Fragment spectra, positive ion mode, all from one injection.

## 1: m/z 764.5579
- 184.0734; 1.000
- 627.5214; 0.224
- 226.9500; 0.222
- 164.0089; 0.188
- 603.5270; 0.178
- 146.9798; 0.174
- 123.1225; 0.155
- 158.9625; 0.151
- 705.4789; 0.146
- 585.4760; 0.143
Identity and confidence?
Best ion formula, uncertain: C44H79NO7P+. Observed at 12.5 min.

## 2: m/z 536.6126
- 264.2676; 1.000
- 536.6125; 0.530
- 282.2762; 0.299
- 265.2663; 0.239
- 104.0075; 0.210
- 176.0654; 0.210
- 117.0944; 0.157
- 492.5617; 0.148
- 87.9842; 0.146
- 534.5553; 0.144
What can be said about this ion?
Best ion formula, uncertain: C37H78N+. Much of the strong signal is not assigned to this ion. Observed at 12.6 min.

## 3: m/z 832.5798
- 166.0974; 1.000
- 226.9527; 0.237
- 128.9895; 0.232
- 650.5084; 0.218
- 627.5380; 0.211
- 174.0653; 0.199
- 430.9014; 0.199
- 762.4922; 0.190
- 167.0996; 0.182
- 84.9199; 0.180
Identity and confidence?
Unassigned. Observed at 12.8 min.

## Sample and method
Organism: Homo sapiens
Acquired on: maXis
Method: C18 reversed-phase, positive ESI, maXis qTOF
Material: sputum
Data set: Cross Sectional CF Sputum Samples
Repository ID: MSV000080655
